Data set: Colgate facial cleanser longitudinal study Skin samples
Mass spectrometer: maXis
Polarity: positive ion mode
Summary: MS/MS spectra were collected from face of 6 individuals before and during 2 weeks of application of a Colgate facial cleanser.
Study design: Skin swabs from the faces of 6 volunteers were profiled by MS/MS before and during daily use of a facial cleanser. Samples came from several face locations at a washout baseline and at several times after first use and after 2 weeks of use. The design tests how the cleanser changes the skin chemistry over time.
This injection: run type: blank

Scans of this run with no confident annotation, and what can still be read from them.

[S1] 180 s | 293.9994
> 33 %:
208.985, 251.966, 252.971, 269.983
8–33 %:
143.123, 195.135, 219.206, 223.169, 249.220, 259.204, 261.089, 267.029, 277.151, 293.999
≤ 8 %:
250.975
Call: Likely inorganic or metal-containing ion. A better scan would help confirm this. (p = 0.75)

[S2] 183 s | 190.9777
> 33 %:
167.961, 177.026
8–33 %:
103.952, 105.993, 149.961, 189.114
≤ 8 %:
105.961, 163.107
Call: Likely inorganic or metal-containing ion. A better scan would help confirm this. (p = 0.77)

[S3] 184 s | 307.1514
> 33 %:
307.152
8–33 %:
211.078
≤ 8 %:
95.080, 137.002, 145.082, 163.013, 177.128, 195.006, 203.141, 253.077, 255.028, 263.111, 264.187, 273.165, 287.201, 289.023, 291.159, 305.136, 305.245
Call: Ion formula probably C17H23O5+. A better scan would help confirm this.

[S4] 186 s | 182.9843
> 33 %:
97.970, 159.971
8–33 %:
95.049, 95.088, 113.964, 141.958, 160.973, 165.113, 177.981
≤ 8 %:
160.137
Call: Likely inorganic or metal-containing ion. (p = 0.80)

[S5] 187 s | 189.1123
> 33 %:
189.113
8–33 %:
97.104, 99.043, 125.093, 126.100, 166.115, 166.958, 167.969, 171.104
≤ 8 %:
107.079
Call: Likely formula C9H16O4 ([M+H]+, ion C9H17O4+).

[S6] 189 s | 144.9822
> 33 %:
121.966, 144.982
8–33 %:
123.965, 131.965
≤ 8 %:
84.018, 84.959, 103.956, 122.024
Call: Likely inorganic or metal-containing ion. (p = 0.80)

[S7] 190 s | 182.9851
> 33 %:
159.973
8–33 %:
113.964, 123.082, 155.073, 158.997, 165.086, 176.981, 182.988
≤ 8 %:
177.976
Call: Likely inorganic or metal-containing ion. (p = 0.80)

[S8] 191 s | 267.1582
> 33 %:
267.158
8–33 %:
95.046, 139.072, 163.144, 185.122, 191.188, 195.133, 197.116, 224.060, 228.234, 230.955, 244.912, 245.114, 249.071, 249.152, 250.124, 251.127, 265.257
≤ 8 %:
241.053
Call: Ion formula probably C15H23O4+. A better scan would help confirm this.

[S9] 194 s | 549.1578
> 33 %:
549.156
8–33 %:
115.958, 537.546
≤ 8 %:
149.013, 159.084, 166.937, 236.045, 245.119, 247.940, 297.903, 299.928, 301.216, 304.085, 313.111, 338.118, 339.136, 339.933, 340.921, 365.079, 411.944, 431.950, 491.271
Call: Ion formula probably C24H30NaO13+. A better scan would help confirm this.

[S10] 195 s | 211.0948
> 33 %:
105.032 [C7H5O+ benzoyl], 149.061 [C9H9O2+]
8–33 %:
150.062
≤ 8 %:
106.035, 155.109, 193.089, 211.099
Call: Likely 2-(2-Hydroxyethoxy)ethyl benzoate, O=C(OCCOCCO)c1ccccc1 (C11H14O4, [M+H]+). Likely class: Benzene and substituted derivatives. (p = 0.76).
Ranked candidates for C11H14O4 [M+H]+: 2-(2-Hydroxyethoxy)ethyl benzoate, O=C(OCCOCCO)c1ccccc1 (0.76) | something else (0.24)

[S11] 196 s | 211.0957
> 33 %:
105.033 [C7H5O+ benzoyl], 149.059 [C9H9O2+]
8–33 %:
150.064
≤ 8 %:
211.098 [precursor]
Call: Likely 2-(2-Hydroxyethoxy)ethyl benzoate, O=C(OCCOCCO)c1ccccc1 (C11H14O4, [M+H]+). Likely class: Benzene and substituted derivatives. (p = 0.76).
Ranked candidates for C11H14O4 [M+H]+: 2-(2-Hydroxyethoxy)ethyl benzoate, O=C(OCCOCCO)c1ccccc1 (0.76) | something else (0.24)

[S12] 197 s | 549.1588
> 33 %:
337.103 [C18H18NaO5+], 549.154 [precursor]
8–33 %:
115.961, 233.085, 337.165 [C18H25O6+], 337.204, 338.105, 339.183
≤ 8 %:
220.033, 222.054, 223.083, 237.962, 243.151, 261.045 [C6H13O11+], 289.047, 296.167, 320.933, 364.127, 393.304, 453.151 [C23H26NaO8+], 526.999, 542.923
Call: Ion formula probably C24H30NaO13+. A better scan would help confirm this. (p = 0.79)

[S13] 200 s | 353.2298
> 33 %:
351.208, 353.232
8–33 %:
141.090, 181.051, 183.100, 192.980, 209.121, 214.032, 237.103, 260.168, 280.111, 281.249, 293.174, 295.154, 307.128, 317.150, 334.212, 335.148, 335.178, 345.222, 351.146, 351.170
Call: Ion formula probably C20H33O5+. A better scan would help confirm this. Much of the strong signal is not assigned to this ion.

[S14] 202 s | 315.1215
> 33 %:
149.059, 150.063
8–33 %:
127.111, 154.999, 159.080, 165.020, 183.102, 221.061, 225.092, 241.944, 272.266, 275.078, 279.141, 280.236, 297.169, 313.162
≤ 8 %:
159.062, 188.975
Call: Ion formula probably C18H19O5+.

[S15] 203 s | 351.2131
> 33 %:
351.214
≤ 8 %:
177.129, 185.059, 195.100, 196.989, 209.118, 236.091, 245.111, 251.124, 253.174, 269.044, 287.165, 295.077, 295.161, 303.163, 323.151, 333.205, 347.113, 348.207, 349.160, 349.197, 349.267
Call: Ion formula probably C20H31O5+. A better scan would help confirm this.

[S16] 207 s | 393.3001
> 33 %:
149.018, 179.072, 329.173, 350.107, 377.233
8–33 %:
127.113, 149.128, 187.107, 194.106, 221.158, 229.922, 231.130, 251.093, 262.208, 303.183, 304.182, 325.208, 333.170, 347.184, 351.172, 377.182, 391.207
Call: Ion formula probably C22H42NaO4+. This ion alone may not settle the call. Much of the strong signal is not assigned to this ion.

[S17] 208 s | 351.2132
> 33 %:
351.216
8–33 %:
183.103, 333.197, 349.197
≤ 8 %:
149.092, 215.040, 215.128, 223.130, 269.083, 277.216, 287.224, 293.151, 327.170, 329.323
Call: Ion formula probably C20H31O5+. A better scan would help confirm this.

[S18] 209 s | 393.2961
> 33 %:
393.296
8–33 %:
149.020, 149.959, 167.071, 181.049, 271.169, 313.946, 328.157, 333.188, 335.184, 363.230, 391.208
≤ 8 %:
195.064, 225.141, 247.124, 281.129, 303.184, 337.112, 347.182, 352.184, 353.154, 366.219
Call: Ion formula probably C22H42NaO4+. This ion alone may not settle the call.

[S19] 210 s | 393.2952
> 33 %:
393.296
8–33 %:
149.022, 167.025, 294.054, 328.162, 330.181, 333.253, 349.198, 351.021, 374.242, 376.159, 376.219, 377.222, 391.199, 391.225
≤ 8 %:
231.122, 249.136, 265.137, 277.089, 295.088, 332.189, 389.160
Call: Ion formula probably C22H42NaO4+. This ion alone may not settle the call.

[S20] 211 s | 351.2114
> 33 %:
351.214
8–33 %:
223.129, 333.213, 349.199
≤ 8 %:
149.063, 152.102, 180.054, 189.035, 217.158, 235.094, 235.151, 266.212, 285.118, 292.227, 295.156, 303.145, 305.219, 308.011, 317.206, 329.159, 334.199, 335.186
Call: Ion formula probably C18H32NaO5+. This ion alone may not settle the call.

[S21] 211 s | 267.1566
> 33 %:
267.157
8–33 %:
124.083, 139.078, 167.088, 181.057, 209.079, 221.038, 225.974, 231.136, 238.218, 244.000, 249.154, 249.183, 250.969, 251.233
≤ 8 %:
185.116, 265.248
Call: Ion formula probably C15H23O4+. A better scan would help confirm this.

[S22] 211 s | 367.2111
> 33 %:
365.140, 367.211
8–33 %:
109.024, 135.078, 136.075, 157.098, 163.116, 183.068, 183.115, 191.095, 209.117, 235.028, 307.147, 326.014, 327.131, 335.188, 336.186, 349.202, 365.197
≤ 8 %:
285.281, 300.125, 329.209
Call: Ion formula probably C20H31O6+. A better scan would help confirm this.
